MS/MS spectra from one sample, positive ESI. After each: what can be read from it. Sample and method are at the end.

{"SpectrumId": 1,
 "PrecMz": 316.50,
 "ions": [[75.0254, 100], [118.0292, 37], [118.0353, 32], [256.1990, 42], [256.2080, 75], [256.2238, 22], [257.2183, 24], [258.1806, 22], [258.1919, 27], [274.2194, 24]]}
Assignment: Formula: undetermined. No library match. It comes off at 792 s.

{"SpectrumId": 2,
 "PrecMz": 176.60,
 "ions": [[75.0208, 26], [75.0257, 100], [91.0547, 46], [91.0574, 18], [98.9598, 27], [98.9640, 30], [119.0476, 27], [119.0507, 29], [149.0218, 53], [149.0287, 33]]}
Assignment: Formula: undetermined. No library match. It comes off at 789 s.

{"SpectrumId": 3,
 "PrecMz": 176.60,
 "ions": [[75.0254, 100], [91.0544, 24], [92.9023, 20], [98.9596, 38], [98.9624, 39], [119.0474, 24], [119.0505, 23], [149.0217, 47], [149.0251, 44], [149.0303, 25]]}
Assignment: Formula: undetermined. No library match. It comes off at 792 s.

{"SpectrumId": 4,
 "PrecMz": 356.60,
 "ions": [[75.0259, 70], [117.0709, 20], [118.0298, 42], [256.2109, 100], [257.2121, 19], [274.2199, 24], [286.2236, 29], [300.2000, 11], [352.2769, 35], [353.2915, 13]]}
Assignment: Formula: undetermined. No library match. It comes off at 804 s.

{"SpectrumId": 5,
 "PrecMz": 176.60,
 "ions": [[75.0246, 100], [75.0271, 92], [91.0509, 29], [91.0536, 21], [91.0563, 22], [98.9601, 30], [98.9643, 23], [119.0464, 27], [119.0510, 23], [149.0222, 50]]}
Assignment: Formula: undetermined. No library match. It comes off at 795 s.

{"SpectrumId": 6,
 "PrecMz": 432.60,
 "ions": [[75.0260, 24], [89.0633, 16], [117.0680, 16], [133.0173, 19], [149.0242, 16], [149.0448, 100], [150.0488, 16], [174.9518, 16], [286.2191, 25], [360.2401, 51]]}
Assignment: Fragments with one fitting formula: 149.0448 C5H9O5+. Formula: undetermined. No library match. It comes off at 794 s.

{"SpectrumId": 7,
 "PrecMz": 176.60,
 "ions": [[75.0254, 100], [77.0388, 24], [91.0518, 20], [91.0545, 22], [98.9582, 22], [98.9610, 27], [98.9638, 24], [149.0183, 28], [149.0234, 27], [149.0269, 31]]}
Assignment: Formula: undetermined. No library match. It comes off at 796 s.

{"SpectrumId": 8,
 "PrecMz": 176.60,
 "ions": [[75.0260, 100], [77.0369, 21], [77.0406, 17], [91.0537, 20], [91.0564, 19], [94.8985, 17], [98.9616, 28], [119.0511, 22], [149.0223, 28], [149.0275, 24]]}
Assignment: Formula: undetermined. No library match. It comes off at 793 s.

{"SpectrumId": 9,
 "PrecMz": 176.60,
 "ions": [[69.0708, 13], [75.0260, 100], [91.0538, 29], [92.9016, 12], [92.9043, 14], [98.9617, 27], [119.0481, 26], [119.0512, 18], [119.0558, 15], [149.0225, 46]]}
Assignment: Formula: undetermined. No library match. It comes off at 794 s.

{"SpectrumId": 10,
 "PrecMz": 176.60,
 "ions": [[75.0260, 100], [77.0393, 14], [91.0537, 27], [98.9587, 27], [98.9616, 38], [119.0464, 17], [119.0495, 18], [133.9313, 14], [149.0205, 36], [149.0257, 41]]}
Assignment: Formula: undetermined. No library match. It comes off at 795 s.

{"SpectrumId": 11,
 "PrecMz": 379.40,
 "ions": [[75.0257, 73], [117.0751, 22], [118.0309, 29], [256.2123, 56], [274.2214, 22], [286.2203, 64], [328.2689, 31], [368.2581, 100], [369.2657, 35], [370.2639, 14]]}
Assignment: Formula: undetermined. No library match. It comes off at 790 s.

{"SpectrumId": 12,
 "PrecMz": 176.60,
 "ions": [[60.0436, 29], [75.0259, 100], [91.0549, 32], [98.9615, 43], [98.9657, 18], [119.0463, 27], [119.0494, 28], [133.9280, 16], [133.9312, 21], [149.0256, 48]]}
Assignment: Formula: undetermined. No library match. It comes off at 789 s.

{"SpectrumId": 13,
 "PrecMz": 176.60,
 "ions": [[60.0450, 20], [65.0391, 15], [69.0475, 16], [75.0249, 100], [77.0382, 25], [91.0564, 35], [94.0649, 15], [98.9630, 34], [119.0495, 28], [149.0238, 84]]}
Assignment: Formula: undetermined. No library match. It comes off at 798 s.

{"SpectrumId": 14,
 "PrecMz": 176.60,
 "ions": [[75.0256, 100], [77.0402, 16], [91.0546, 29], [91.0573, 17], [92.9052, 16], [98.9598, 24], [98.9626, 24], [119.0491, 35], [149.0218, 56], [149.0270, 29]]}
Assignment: Formula: undetermined. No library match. It comes off at 797 s.

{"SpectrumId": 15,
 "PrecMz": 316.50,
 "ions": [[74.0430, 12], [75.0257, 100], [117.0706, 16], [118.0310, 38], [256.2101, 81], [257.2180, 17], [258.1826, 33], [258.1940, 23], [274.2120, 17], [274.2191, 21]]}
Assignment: Formula: undetermined. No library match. It comes off at 788 s.

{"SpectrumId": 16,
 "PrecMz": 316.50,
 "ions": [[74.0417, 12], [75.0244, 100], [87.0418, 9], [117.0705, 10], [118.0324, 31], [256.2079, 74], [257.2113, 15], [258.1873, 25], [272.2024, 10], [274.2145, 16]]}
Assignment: Formula: undetermined. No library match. It comes off at 797 s.

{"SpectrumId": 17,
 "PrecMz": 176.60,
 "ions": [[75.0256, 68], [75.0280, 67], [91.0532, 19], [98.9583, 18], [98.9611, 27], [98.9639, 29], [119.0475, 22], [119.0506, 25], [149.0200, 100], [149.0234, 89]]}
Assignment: Formula: undetermined. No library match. It comes off at 799 s.

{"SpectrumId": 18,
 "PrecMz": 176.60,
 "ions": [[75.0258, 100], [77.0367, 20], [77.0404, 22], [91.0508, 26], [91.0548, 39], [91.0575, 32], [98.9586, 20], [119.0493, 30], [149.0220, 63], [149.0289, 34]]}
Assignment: Formula: undetermined. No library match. It comes off at 790 s.

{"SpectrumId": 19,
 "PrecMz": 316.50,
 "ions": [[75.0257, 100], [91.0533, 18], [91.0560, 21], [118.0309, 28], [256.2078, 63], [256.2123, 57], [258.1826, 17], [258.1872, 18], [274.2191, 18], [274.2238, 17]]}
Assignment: Formula: undetermined. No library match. It comes off at 801 s.

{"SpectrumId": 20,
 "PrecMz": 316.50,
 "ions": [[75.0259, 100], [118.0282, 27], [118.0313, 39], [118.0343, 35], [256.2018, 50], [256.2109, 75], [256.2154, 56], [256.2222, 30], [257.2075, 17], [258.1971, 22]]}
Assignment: Formula: undetermined. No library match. It comes off at 796 s.

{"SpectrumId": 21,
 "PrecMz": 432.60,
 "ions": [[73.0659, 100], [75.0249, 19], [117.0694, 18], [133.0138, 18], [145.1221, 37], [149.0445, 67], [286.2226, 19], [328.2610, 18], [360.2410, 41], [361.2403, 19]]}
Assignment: Fragments with one fitting formula: 149.0445 C5H9O5+, 145.1221 C8H17O2+. Formula: undetermined. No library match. It comes off at 798 s.

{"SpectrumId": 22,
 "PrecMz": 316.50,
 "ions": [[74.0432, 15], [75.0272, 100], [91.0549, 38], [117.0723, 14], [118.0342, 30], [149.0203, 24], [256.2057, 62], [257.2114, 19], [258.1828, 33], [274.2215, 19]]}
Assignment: Formula: undetermined. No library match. It comes off at 800 s.

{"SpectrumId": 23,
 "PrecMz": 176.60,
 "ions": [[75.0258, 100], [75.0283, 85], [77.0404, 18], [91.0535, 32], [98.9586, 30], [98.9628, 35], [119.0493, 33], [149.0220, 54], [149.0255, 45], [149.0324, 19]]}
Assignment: Formula: undetermined. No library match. It comes off at 791 s.

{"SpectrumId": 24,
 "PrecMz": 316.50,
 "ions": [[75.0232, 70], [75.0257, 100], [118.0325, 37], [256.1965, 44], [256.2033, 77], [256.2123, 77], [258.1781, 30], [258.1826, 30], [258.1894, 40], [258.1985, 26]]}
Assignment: Formula: undetermined. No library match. It comes off at 789 s.

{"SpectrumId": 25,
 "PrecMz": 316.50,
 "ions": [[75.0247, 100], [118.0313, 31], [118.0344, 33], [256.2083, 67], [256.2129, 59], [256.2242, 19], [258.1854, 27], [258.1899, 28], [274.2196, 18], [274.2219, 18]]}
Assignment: Formula: undetermined. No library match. It comes off at 795 s.

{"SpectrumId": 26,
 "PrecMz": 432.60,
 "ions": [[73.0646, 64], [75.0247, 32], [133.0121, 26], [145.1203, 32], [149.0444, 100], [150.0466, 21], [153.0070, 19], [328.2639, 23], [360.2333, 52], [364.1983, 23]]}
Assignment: Fragments with one fitting formula: 149.0444 C5H9O5+, 73.0646 C4H9O+. Formula: undetermined. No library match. It comes off at 800 s.

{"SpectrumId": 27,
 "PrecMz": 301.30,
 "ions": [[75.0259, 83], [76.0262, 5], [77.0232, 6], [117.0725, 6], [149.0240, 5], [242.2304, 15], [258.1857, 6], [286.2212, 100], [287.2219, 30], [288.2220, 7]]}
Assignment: Fragments with one fitting formula: 77.0232 C2H5O3+. Formula: undetermined. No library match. It comes off at 804 s.

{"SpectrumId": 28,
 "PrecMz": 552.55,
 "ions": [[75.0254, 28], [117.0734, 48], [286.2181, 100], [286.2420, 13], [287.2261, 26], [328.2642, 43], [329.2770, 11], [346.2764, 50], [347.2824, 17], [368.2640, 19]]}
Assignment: Formula: undetermined. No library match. It comes off at 797 s.

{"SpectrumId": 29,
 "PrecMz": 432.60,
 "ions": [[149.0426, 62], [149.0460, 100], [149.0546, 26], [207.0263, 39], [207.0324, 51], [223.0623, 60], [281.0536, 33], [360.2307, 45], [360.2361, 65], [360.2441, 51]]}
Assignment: Fragments with one fitting formula: 149.0460 C6H5N4O+. Formula: undetermined. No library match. It comes off at 803 s.

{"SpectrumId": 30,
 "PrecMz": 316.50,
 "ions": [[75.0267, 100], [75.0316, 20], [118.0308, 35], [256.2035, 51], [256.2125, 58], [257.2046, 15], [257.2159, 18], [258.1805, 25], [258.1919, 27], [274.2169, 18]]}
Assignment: Formula: undetermined. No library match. It comes off at 796 s.

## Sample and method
Organism listed for the study: Water
Sample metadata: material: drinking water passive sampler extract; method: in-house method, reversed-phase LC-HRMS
